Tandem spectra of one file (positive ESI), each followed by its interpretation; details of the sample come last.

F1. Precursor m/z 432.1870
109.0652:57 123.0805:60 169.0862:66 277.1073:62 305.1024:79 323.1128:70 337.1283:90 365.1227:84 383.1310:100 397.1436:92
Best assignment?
Likely formula C19H26O10 ([M+NH4]+, ion C19H30NO10+). Confidence 0.92. RT 343 s.
Peaks: 365.1227 C18H21O8+ loss of CH9NO2 | 337.1283 C17H21O7+ loss of C2H9NO3 | 323.1128 C16H19O7+ | 305.1024 C16H17O6+ | 169.0862 C9H13O3+ | 109.0652 C7H9O+

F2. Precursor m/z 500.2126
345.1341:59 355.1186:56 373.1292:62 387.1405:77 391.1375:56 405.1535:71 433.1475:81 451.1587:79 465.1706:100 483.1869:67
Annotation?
The ion is C23H34NO11+. Confidence 1.00. RT 344 s.
Peaks: 483.1869 C23H31O11+ loss of NH3 | 451.1587 C22H27O10+ loss of CH7NO | 405.1535 C21H25O8+ loss of C2H9NO3 | 391.1375 C20H23O8+ | 373.1292 C20H21O7+ | 355.1186 C20H19O6+

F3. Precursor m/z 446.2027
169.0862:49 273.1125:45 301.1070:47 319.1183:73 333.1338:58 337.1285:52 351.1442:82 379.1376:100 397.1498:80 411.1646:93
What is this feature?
Likely formula C20H28O10 ([M+NH4]+, ion C20H32NO10+). Confidence 0.89. RT 346 s.
Peaks: 411.1646 C20H27O9+ loss of H2O + NH3 | 397.1498 C19H25O9+ loss of CH7NO | 379.1376 C19H23O8+ loss of CH9NO2 | 351.1442 C18H23O7+ loss of C2H9NO3 | 337.1285 C17H21O7+ | 333.1338 C18H21O6+ | 319.1183 C17H19O6+ | 301.1070 C17H17O5+ | 169.0862 C9H13O3+

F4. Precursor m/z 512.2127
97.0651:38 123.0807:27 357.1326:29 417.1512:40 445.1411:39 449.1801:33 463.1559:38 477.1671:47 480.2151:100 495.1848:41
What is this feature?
Best ion formula, uncertain: C24H34NO11+. This scan alone may not settle the call. Confidence 0.80. RT 346 s.
Peaks: 495.1848 C24H31O11+ loss of NH3 | 449.1801 C23H29O9+ loss of CH5NO2 | 97.0651 C6H9O+

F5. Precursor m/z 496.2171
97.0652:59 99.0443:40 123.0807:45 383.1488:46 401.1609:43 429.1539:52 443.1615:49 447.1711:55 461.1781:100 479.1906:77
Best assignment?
Likely formula C24H30O10 ([M+NH4]+, ion C24H34NO10+). This scan alone may not settle the call. Confidence 0.77. RT 349 s.
Peaks: 479.1906 C24H31O10+ loss of NH3 | 429.1539 C23H25O8+ loss of CH9NO2 | 401.1609 C22H25O7+ loss of C2H9NO3 | 383.1488 C22H23O6+ | 99.0443 C5H7O2+ | 97.0652 C6H9O+

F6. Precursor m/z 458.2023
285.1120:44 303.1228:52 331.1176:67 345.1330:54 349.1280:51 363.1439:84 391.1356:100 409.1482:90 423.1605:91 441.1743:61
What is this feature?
Likely formula C21H28O10 ([M+NH4]+, ion C21H32NO10+). Confidence 0.94. RT 352 s.
Peaks: 441.1743 C21H29O10+ loss of NH3 | 409.1482 C20H25O9+ loss of CH7NO | 363.1439 C19H23O7+ loss of C2H9NO3 | 349.1280 C18H21O7+ | 345.1330 C19H21O6+ | 331.1176 C18H19O6+

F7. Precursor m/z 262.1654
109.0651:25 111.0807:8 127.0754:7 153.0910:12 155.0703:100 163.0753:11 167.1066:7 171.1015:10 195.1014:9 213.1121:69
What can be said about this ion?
Likely formula C12H20O5 ([M+NH4]+, ion C12H24NO5+). Confidence 0.99. RT 353 s.
Peaks: 213.1121 C11H17O4+ loss of CH7NO | 195.1014 C11H15O3+ loss of CH9NO2 | 171.1015 C9H15O3+ loss of C3H9NO2 | 167.1066 C10H15O2+ loss of C2H9NO3 | 163.0753 C10H11O2+ loss of C2H13NO3 | 153.0910 C9H13O2+ | 127.0754 C7H11O2+ | 111.0807 C7H11O+ | 109.0651 C7H9O+

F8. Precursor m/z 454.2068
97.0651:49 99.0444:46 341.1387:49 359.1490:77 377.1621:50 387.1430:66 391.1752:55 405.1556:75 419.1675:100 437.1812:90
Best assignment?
Probably not a sample metabolite as such: calcium adduct ion, CaC16H36N3O9+. Confidence 0.53. RT 355 s.

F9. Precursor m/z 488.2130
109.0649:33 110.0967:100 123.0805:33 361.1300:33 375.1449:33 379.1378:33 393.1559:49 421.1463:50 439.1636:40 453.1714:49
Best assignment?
Best ion formula, uncertain: C22H34NO11+. Confidence 0.78. RT 358 s.
Peaks: 393.1559 C20H25O8+ loss of C2H9NO3 | 379.1378 C19H23O8+ | 375.1449 C20H23O7+ | 109.0649 C7H9O+

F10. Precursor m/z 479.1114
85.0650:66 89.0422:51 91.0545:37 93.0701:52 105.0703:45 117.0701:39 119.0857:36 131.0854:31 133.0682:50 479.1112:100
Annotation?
Fragments with one fitting formula: 131.0854 C10H11+, 119.0857 C9H11+, 117.0701 C9H9+, 105.0703 C8H9+, 93.0701 C7H9+, 91.0545 C7H7+, 85.0650 C5H9O+. Possible markers: 91.0545 (benzyl or tropylium). Candidate ion formulas, none certain: C21H23N2O9S+ 0.08. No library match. RT 367 s.

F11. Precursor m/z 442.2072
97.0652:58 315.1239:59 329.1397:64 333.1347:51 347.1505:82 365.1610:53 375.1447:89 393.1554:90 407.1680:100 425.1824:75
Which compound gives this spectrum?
The ion is C21H32NO9+. Confidence 1.00. RT 370 s.
Peaks: 425.1824 C21H29O9+ loss of NH3 | 393.1554 C20H25O8+ loss of CH7NO | 375.1447 C20H23O7+ loss of CH9NO2 | 365.1610 C19H25O7+ loss of C2H7NO2 | 347.1505 C19H23O6+ loss of C2H9NO3 | 333.1347 C18H21O6+ | 329.1397 C19H21O5+ | 315.1239 C18H19O5+ | 97.0652 C6H9O+

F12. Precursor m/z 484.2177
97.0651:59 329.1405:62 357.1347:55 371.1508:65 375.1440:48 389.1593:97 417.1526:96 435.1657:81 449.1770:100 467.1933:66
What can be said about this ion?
The ion is C23H34NO10+. RT 371 s.

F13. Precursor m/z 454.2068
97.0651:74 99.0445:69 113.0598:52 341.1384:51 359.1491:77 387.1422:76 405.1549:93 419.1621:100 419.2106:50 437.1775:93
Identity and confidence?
Probably not a sample metabolite as such: calcium adduct ion, CaC16H36N3O9+. Confidence 0.53. RT 375 s.

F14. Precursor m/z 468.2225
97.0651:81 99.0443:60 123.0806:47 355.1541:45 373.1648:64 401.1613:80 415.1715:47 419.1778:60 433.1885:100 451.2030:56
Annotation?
Likely formula C23H30O9 ([M+NH4]+, ion C23H34NO9+). RT 377 s.

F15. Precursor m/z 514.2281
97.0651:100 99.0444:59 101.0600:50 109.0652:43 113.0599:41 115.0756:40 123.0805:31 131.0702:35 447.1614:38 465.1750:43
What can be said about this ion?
Likely formula C24H32O11 ([M+NH4]+, ion C24H36NO11+). This scan alone may not settle the call. Confidence 0.71. RT 380 s.
Peaks: 465.1750 C23H29O10+ loss of CH7NO | 131.0702 C6H11O3+ | 115.0756 C6H11O2+ | 113.0599 C6H9O2+ | 109.0652 C7H9O+ | 101.0600 C5H9O2+ | 99.0444 C5H7O2+ | 97.0651 C6H9O+

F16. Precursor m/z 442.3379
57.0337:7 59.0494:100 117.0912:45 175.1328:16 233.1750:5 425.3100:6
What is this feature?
[M+NH4]+ of C21H44O8, probably PPG (7), CC(O)COC(C)COC(C)COC(C)COC(C)COC(C)COC(C)CO. Class: Organooxygen compounds. Confidence 0.84. RT 384 s.
Ranked candidates for C21H44O8 [M+NH4]+: PPG (7), CC(O)COC(C)COC(C)COC(C)COC(C)COC(C)COC(C)CO 84% | CC(O)COCC(C)OCC(C)OCC(C)OCC(C)OCC(C)OCC(C)O 3% | none of these 13%
Peaks: 425.3100 C21H45O8+ loss of NH3 | 233.1750 C12H25O4+ | 175.1328 C9H19O3+ | 117.0912 C6H13O2+ | 59.0494 C3H7O+ | 57.0337 C3H5O+

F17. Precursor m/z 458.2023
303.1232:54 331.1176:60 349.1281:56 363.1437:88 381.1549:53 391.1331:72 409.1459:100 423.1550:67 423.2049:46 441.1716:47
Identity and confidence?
Likely formula C21H28O10 ([M+NH4]+, ion C21H32NO10+). Confidence 0.95. RT 385 s.
Peaks: 381.1549 C19H25O8+ loss of C2H7NO2 | 363.1437 C19H23O7+ loss of C2H9NO3 | 349.1281 C18H21O7+ | 331.1176 C18H19O6+

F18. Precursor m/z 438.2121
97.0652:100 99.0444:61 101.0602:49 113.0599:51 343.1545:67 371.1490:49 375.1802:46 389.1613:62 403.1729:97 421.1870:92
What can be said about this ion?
Likely formula C22H28O8 ([M+NH4]+, ion C22H32NO8+). This scan alone may not settle the call. Confidence 0.75. RT 390 s.
Peaks: 421.1870 C22H29O8+ loss of NH3 | 389.1613 C21H25O7+ loss of CH7NO | 375.1802 C21H27O6+ loss of CH5NO2 | 371.1490 C21H23O6+ loss of CH9NO2 | 343.1545 C20H23O5+ loss of C2H9NO3 | 113.0599 C6H9O2+ | 101.0602 C5H9O2+ | 99.0444 C5H7O2+ | 97.0652 C6H9O+

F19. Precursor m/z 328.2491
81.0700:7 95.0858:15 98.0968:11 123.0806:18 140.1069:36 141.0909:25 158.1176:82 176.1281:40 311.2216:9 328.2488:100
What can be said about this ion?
[M+H]+ of C18H33NO4; a weak lead is CC(C)CC1NC(=O)CCCCCCCC(C)OC(=O)CC1O or something close to it. Confidence 0.55. RT 395 s.
Peaks: 328.2488 precursor | 311.2216 C18H31O4+ loss of NH3 | 176.1281 C8H18NO3+ | 158.1176 C8H16NO2+ | 141.0909 C8H13O2+ | 140.1069 C8H14NO+ | 98.0968 C6H12N+ | 95.0858 C7H11+ | 81.0700 C6H9+

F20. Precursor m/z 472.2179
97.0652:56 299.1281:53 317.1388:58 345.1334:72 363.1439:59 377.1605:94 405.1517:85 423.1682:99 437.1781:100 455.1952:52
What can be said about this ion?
The ion is C22H34NO10+. Confidence 0.99. RT 398 s.
Peaks: 377.1605 C20H25O7+ loss of C2H9NO3 | 363.1439 C19H23O7+ | 345.1334 C19H21O6+ | 97.0652 C6H9O+

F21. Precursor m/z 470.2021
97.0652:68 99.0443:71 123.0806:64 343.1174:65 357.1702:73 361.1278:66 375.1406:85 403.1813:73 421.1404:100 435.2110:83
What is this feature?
Likely formula C22H28O10 ([M+NH4]+, ion C22H32NO10+). Confidence 0.83. RT 400 s.
Peaks: 361.1278 C19H21O7+ | 357.1702 C21H25O5+ | 343.1174 C19H19O6+ | 99.0443 C5H7O2+ | 97.0652 C6H9O+

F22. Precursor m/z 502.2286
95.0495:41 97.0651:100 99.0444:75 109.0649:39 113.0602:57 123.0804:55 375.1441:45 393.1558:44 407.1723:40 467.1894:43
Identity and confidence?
Likely formula C23H32O11 ([M+NH4]+, ion C23H36NO11+). Confidence 0.85. RT 402 s.
Peaks: 393.1558 C20H25O8+ | 375.1441 C20H23O7+ | 113.0602 C6H9O2+ | 109.0649 C7H9O+ | 99.0444 C5H7O2+ | 97.0651 C6H9O+ | 95.0495 C6H7O+

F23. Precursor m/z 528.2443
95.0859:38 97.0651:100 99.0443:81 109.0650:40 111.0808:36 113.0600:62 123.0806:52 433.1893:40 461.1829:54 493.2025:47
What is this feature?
Best ion formula, uncertain: C25H38NO11+. Confidence 0.57. RT 410 s.
Peaks: 113.0600 C6H9O2+ | 111.0808 C7H11O+ | 109.0650 C7H9O+ | 99.0443 C5H7O2+ | 97.0651 C6H9O+ | 95.0859 C7H11+

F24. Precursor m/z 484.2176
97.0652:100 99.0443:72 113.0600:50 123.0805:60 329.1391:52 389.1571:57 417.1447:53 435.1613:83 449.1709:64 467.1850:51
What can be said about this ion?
Likely formula C23H30O10 ([M+NH4]+, ion C23H34NO10+). Confidence 0.81. RT 412 s.
Peaks: 113.0600 C6H9O2+ | 99.0443 C5H7O2+ | 97.0652 C6H9O+

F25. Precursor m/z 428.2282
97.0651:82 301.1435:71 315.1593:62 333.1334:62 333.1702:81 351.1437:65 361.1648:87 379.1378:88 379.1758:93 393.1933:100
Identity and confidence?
Likely formula C21H30O8 ([M+NH4]+, ion C21H34NO8+). Confidence 0.95. RT 415 s.
Peaks: 379.1758 C20H27O7+ loss of CH7NO | 361.1648 C20H25O6+ loss of CH9NO2 | 351.1437 C18H23O7+ loss of C3H11NO | 333.1702 C19H25O5+ loss of C2H9NO3 | 333.1334 C18H21O6+ loss of C3H13NO2 | 315.1593 C19H23O4+ | 301.1435 C18H21O4+ | 97.0651 C6H9O+

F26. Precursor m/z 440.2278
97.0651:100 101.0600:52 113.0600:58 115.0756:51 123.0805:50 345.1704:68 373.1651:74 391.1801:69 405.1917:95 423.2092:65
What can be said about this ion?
Best ion formula, uncertain: C22H34NO8+. This scan alone may not settle the call. Confidence 0.67. RT 420 s.
Peaks: 405.1917 C22H29O7+ loss of H2O + NH3 | 373.1651 C21H25O6+ loss of CH9NO2 | 345.1704 C20H25O5+ loss of C2H9NO3 | 115.0756 C6H11O2+ | 113.0600 C6H9O2+ | 101.0600 C5H9O2+ | 97.0651 C6H9O+

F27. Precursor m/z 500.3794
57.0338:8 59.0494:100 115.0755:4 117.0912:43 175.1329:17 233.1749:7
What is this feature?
[M+NH4]+ of C24H50O9, probably PPG (8), CC(O)COC(C)COC(C)COC(C)COC(C)COC(C)COC(C)COC(C)CO. Class: Organooxygen compounds. Confidence 0.71. RT 424 s.
Ranked candidates for C24H50O9 [M+NH4]+: PPG (8), CC(O)COC(C)COC(C)COC(C)COC(C)COC(C)COC(C)COC(C)CO 71% | CC(O)COC(C)COC(C)COC(C)COCC(C)OCC(C)OCC(C)OCC(C)O 6% | none of these 23%
Peaks: 233.1749 C12H25O4+ | 175.1329 C9H19O3+ | 117.0912 C6H13O2+ | 115.0755 C6H11O2+ | 59.0494 C3H7O+ | 57.0338 C3H5O+

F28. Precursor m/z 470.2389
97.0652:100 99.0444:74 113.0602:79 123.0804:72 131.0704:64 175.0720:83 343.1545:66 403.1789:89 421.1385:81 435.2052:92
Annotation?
Best ion formula, uncertain: C23H36NO9+. RT 424 s.

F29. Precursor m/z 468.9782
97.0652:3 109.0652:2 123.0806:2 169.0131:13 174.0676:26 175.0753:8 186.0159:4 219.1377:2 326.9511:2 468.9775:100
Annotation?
Fragments with one fitting formula: 109.0652 C7H9O+, 97.0652 C6H9O+. No formula scored well. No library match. RT 426 s.

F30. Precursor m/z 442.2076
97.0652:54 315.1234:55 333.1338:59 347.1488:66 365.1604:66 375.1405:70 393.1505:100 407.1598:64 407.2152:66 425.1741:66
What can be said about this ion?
Likely formula C21H28O9 ([M+NH4]+, ion C21H32NO9+). This scan alone may not settle the call. Confidence 0.93. RT 427 s.
Peaks: 365.1604 C19H25O7+ loss of C2H7NO2 | 347.1488 C19H23O6+ loss of C2H9NO3 | 333.1338 C18H21O6+ | 315.1234 C18H19O5+ | 97.0652 C6H9O+

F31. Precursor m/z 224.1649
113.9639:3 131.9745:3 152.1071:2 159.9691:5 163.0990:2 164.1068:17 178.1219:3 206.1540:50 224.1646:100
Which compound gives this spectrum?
Likely formula C13H21NO2 ([M+H]+, ion C13H22NO2+). Confidence 0.86. RT 428 s.
Peaks: 224.1646 precursor | 206.1540 C13H20NO+ loss of H2O | 178.1219 C11H16NO+ loss of C2H6O | 164.1068 C10H14NO+ loss of C3H8O | 152.1071 C9H14NO+ loss of C4H8O

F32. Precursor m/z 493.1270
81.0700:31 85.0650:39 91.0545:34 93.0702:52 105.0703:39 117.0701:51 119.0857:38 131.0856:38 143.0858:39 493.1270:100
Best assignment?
Fragments with one fitting formula: 143.0858 C11H11+, 131.0856 C10H11+, 119.0857 C9H11+, 117.0701 C9H9+, 105.0703 C8H9+, 93.0702 C7H9+, 91.0545 C7H7+, 85.0650 C5H9O+, 81.0700 C6H9+. Possible markers: 91.0545 (benzyl or tropylium). Candidate ion formulas, none certain: C28H22NaO7+ 0.10. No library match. RT 431 s.

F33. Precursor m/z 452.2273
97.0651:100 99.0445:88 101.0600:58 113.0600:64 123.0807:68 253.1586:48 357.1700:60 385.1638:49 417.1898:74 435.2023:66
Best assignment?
Likely formula C23H30O8 ([M+NH4]+, ion C23H34NO8+). This scan alone may not settle the call. Confidence 0.82. RT 434 s.
Peaks: 435.2023 C23H31O8+ loss of NH3 | 417.1898 C23H29O7+ loss of H2O + NH3 | 385.1638 C22H25O6+ loss of CH9NO2 | 357.1700 C21H25O5+ loss of C2H9NO3 | 253.1586 C18H21O+ | 113.0600 C6H9O2+ | 101.0600 C5H9O2+ | 99.0445 C5H7O2+ | 97.0651 C6H9O+

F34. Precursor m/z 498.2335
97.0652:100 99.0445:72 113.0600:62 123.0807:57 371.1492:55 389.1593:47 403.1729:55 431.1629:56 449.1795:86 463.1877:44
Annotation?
Likely formula C24H32O10 ([M+NH4]+, ion C24H36NO10+). This scan alone may not settle the call. Confidence 0.81. RT 435 s.
Peaks: 449.1795 C23H29O9+ loss of CH7NO | 389.1593 C21H25O7+ | 371.1492 C21H23O6+ | 113.0600 C6H9O2+ | 99.0445 C5H7O2+ | 97.0652 C6H9O+

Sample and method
Listed for the study as a whole: environmental samples, Synechococcus
MS platform: Q Exactive
Study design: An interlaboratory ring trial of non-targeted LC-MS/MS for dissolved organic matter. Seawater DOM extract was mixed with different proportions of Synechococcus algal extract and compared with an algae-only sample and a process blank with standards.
Method: positive mode, Q Exactive, MS2 DDA
Material: marine DOM extract only
Title: DOM LCMS Interlab Ring Trial - Lab 2
Tags: Interlab DOM LCMS ring trial
